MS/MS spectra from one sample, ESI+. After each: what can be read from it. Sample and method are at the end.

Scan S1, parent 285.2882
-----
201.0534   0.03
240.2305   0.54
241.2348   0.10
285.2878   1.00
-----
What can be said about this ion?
[M+H]+ of C17H36N2O; probably N-[3-(Dimethylamino)propyl]dodecanamide, CCCCCCCCCCCC(=O)NCCCN(C)C or a near isomer. This scan alone may not settle the call. (p = 0.73). Retention time: 5.0 min.
Ranked candidates for C17H36N2O [M+H]+: N-[3-(Dimethylamino)propyl]dodecanamide, CCCCCCCCCCCC(=O)NCCCN(C)C: 73% | other: 27%
Annotated peaks: m/z 240.2305 C15H30NO+ (loss of C2H7N) | m/z 285.2878 C17H37N2O+ (precursor)

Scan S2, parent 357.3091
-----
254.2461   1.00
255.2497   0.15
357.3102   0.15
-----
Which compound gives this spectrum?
Best ion formula, uncertain: C20H41N2O3+. This scan alone may not settle the call. (p = 0.86). Retention time: 5.0 min.
Annotated peaks: m/z 254.2461 C16H32NO+ (loss of C4H9NO2) | m/z 357.3102 C20H41N2O3+ (precursor)

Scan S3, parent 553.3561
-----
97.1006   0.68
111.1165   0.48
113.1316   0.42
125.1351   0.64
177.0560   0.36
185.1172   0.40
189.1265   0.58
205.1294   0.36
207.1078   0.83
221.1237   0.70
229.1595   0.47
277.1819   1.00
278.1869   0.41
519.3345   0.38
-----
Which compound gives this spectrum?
The ion at 277.1819 would be the monomer if this is a proton-bound dimer. Low-mass fragments fit 113.1316 C8H17+, 111.1165 C8H15+, 97.1006 C7H13+. No confident formula. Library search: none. Retention time: 5.0 min.

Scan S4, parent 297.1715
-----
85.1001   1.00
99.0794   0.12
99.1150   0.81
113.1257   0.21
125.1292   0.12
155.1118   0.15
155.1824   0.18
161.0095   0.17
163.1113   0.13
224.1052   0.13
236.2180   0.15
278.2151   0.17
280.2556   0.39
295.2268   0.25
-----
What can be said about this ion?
Low-mass fragments fit 163.1113 C11H15O+, 99.1150 C7H15+, 85.1001 C6H13+. No confident formula. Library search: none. Retention time: 5.0 min.

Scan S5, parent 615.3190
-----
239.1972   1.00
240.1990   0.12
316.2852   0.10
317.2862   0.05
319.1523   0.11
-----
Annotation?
Best ion formula, uncertain: C26H56NaO10S2+. (p = 0.79). Retention time: 5.0 min.
Ranked candidates for C13H28O5S [2M+Na]+: 13-hydroxytridecyl hydrogen sulfate, O=S(=O)(O)OCCCCCCCCCCCCCO: 8% | CCCCCCCCCCOCCCOS(=O)(=O)O (in silico): 3% | other: 89%

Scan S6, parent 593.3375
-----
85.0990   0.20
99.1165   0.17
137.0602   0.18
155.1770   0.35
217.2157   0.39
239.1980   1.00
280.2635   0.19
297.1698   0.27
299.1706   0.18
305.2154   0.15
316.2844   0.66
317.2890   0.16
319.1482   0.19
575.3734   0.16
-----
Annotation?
Best ion formula, uncertain: C26H57O10S2+. Another ion of the same compound would help confirm this. Retention time: 5.0 min.

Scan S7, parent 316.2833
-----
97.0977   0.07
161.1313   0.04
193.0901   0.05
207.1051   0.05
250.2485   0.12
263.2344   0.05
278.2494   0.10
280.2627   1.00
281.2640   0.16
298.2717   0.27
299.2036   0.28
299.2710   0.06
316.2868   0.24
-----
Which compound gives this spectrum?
Likely formula C18H37NO3 ([M+H]+, ion C18H38NO3+). This scan alone may not settle the call. (p = 0.77). Retention time: 5.1 min.
Annotated peaks: m/z 161.1313 C12H17+ (loss of C6H21NO3) | m/z 263.2344 C18H31O+ (loss of 2 H2O + NH3) | m/z 280.2627 C18H34NO+ (loss of 2 H2O) | m/z 298.2717 C18H36NO2+ (loss of H2O)

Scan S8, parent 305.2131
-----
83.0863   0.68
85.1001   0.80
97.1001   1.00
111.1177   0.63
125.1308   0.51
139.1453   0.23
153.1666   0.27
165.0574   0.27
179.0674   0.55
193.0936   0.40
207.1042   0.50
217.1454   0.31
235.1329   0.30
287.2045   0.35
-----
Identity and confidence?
Low-mass fragments fit 125.1308 C9H17+, 97.1001 C7H13+, 85.1001 C6H13+. No confident formula. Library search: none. Retention time: 5.1 min.

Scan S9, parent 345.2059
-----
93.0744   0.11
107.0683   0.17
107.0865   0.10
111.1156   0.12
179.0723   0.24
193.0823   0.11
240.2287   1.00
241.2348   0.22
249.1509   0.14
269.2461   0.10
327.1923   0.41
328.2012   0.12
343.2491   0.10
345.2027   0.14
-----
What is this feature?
Best ion formula, uncertain: C21H29O4+. This scan alone may not settle the call. Some main peaks are unassigned, so the spectrum may be mixed. Retention time: 5.1 min.

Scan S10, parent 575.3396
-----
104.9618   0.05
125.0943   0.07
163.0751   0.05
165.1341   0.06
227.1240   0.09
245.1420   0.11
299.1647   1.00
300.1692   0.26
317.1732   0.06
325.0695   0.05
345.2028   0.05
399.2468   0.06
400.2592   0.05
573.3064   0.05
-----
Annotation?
Composition C29H51O11+; not identified further. This scan alone may not settle the call. Retention time: 5.1 min.

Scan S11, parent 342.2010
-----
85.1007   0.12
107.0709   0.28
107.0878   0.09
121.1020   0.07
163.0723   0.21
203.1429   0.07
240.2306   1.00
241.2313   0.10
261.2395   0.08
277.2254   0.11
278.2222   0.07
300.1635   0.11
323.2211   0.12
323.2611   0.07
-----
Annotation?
Best ion formula, uncertain: C15H33O6S+. What was isolated is the M+1 isotope of that ion. Retention time: 5.1 min.

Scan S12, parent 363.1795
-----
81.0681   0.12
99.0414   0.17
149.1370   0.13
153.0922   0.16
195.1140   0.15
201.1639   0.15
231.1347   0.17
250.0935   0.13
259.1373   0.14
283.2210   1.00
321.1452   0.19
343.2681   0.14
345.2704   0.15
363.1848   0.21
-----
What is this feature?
Likely formula C15H32O6S ([M+Na]+, ion C15H32NaO6S+). This scan alone may not settle the call. (p = 0.80). Retention time: 5.1 min.
Ranked candidates for C15H32O6S [M+Na]+: 2-(2-undecoxyethoxy)ethyl hydrogen sulfate, CCCCCCCCCCCOCCOCCOS(=O)(=O)O: 18% | (3-dodecoxy-2-hydroxypropyl) hydrogen sulfate, CCCCCCCCCCCCOCC(O)COS(=O)(=O)O: 9% | (2-dodecoxy-3-hydroxypropyl) hydrogen sulfate, CCCCCCCCCCCCOC(CO)COS(=O)(=O)O: 3% | other: 70%
Annotated peaks: m/z 81.0681 C6H9+ | m/z 99.0414 C3H8NaO2+ | m/z 283.2210 C15H32NaO3+ (loss of SO3)

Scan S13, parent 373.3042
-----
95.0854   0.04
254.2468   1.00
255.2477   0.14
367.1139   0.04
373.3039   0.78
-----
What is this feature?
[M+H]+ of C20H40N2O4; a weak lead is CCCCCCCCCCCCCC(=O)NCCN(CCO)CC(=O)O or something close to it. Class: Carboxylic acids and derivatives. This scan alone may not settle the call. (p = 0.56). Retention time: 5.2 min.
Ranked candidates for C20H40N2O4 [M+H]+: CCCCCCCCCCCCCC(=O)NCCN(CCO)CC(=O)O: 56% | other: 44%
Annotated peaks: m/z 95.0854 C7H11+ | m/z 254.2468 C16H32NO+ (loss of C4H9NO3) | m/z 373.3039 C20H41N2O4+ (precursor)

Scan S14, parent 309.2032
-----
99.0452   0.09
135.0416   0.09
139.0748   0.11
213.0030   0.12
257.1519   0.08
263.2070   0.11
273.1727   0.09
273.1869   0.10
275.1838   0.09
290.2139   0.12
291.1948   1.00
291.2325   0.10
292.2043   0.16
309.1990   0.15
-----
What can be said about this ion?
Likely formula C18H28O4 ([M+H]+, ion C18H29O4+). This scan alone may not settle the call. (p = 0.75). Retention time: 5.2 min.
Annotated peaks: m/z 139.0748 C8H11O2+ (loss of C10H18O2) | m/z 257.1519 C17H21O2+ (loss of CH8O2) | m/z 291.1948 C18H27O3+ (loss of H2O)

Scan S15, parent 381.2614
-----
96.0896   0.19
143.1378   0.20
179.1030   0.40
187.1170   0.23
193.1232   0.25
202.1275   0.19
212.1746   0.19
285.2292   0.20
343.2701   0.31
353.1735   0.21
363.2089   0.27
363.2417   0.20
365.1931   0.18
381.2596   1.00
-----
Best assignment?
Best ion formula, uncertain: C22H37O5+. This scan alone may not settle the call. Some main peaks are unassigned, so the spectrum may be mixed. Retention time: 5.2 min.

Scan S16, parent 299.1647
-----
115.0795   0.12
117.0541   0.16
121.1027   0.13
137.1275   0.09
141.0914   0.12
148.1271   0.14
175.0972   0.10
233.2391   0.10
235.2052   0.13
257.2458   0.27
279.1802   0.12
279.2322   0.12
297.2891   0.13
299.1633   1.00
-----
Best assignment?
Best ion formula, uncertain: C19H23O3+. This scan alone may not settle the call. Retention time: 5.2 min.

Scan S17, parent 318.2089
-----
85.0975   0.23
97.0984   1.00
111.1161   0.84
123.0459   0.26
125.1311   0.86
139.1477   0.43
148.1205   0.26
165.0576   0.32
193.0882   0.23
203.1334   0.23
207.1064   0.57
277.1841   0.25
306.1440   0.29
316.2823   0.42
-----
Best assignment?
Best ion formula, uncertain: C16H32NO3S+. Retention time: 5.2 min.

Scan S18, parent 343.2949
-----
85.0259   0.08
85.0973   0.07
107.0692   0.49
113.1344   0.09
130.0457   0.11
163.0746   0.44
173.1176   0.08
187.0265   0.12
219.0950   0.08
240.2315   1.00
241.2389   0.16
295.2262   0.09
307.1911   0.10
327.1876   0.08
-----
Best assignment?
Best ion formula, uncertain: C19H39N2O3+. (p = 0.90). Retention time: 5.2 min.
Annotated peaks: m/z 107.0692 C4H11O3+ | m/z 163.0746 C10H11O2+ (loss of C9H28N2O) | m/z 240.2315 C15H30NO+ (loss of C4H9NO2)

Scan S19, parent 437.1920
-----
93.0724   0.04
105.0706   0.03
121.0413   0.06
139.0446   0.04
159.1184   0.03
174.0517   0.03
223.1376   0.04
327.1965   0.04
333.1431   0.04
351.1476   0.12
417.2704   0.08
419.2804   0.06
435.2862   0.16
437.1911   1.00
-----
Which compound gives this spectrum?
Best ion formula, uncertain: C24H30NaO6+. This scan alone may not settle the call. Retention time: 5.2 min.

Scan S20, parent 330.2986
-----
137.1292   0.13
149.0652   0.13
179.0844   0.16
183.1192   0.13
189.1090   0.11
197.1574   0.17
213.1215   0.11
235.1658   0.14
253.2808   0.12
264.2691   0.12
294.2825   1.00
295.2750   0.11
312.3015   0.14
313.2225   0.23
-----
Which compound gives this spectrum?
Composition C19H40NO3+; not identified further. This scan alone may not settle the call. Some main peaks are unassigned, so the spectrum may be mixed. Retention time: 5.2 min.

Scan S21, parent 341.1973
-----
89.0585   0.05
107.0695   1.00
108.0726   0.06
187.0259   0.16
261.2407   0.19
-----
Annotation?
[M+H]+ of C15H32O6S; a weak lead is 2-(2-undecoxyethoxy)ethyl hydrogen sulfate, CCCCCCCCCCCOCCOCCOS(=O)(=O)O or something close to it. (p = 0.59). Retention time: 5.3 min.
Ranked candidates for C15H32O6S [M+H]+: 2-(2-undecoxyethoxy)ethyl hydrogen sulfate, CCCCCCCCCCCOCCOCCOS(=O)(=O)O: 59% | other: 41%
Annotated peaks: m/z 89.0585 C4H9O2+ | m/z 107.0695 C4H11O3+ | m/z 187.0259 C4H11O6S+ (loss of C11H22) | m/z 261.2407 C15H33O3+ (loss of SO3)

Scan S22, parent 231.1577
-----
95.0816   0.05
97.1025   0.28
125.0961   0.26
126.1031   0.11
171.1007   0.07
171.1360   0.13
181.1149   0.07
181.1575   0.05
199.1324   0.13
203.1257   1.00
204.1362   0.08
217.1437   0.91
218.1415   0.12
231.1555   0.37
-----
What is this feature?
Likely formula C12H22O4 ([M+H]+, ion C12H23O4+). This scan alone may not settle the call. (p = 0.77). Retention time: 5.3 min.
Ranked candidates for C12H22O4 [M+H]+: 9-O-ethyl 1-O-methyl nonanedioate, CCOC(=O)CCCCCCCC(=O)OC: 33% | ethyl 8-acetyloxyoctanoate, CCOC(=O)CCCCCCCOC(C)=O: 8% | ethyl 5-acetyloxyoctanoate, CCCC(CCCC(=O)OCC)OC(C)=O: 7% | other: 52%
Annotated peaks: m/z 125.0961 C8H13O+ (loss of C4H10O3) | m/z 171.1007 C9H15O3+ (loss of C3H8O) | m/z 171.1360 C10H19O2+ (loss of C2H4O2) | m/z 199.1324 C11H19O3+ (loss of CH4O) | m/z 203.1257 C10H19O4+ (loss of C2H4) | m/z 231.1555 C12H23O4+ (precursor)

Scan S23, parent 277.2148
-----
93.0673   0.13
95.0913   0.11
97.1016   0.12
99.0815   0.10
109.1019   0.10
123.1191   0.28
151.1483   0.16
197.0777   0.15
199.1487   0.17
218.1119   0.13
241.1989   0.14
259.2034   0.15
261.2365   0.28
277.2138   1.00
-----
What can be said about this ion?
Best ion formula, uncertain: C18H29O2+. Retention time: 5.3 min.

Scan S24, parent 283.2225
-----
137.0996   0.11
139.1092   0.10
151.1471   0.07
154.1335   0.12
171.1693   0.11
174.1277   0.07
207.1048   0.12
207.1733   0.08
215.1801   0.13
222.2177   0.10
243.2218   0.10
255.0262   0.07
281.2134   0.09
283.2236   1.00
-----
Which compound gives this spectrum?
Best ion formula, uncertain: C15H32NaO3+. Another ion of the same compound would help confirm this. Retention time: 5.3 min.

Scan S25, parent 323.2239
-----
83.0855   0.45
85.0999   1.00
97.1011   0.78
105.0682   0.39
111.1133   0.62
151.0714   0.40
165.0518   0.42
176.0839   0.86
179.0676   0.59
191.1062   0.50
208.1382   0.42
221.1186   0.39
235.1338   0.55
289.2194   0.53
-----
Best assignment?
Low-mass fragments fit 97.1011 C7H13+, 85.0999 C6H13+, 83.0855 C6H11+. No confident formula. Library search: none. Retention time: 5.3 min.

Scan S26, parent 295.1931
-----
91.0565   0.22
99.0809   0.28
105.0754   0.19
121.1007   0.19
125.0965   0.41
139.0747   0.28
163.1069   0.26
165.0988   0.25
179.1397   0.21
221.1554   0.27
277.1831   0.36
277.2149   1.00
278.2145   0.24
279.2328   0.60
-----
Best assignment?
Best ion formula, uncertain: C14H31O4S+. Another ion of the same compound would help confirm this. Some main peaks are unassigned, so the spectrum may be mixed. Retention time: 5.3 min.

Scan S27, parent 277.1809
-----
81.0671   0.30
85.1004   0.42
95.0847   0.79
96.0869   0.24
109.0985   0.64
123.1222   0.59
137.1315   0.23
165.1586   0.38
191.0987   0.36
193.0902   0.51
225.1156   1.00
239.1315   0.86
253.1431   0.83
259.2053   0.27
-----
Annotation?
Best ion formula, uncertain: C14H29O3S+. This scan alone may not settle the call. Some main peaks are unassigned, so the spectrum may be mixed. Retention time: 5.3 min.

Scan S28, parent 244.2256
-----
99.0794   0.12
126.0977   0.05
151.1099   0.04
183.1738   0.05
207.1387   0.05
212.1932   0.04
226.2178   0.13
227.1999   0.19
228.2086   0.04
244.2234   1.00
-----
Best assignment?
Composition C14H30NO2+; not identified further. Retention time: 5.3 min.

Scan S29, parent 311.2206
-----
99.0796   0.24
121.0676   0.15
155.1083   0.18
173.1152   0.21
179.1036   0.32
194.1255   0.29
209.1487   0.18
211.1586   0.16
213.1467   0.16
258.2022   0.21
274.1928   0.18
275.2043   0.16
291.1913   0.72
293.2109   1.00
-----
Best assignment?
Likely formula C18H30O4 ([M+H]+, ion C18H31O4+). Some main peaks are unassigned, so the spectrum may be mixed. Retention time: 5.3 min.

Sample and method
Sample origin: Homo sapiens
Mass spectrometer: maXis
Preparation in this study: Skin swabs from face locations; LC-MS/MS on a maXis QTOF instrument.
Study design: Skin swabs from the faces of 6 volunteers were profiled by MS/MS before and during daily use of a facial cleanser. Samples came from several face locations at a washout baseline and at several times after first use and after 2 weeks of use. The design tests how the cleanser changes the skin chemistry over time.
Material: facial skin swab
Treatment: Colgate facial cleanser
Time: day 1, 0 hours after first use
Study: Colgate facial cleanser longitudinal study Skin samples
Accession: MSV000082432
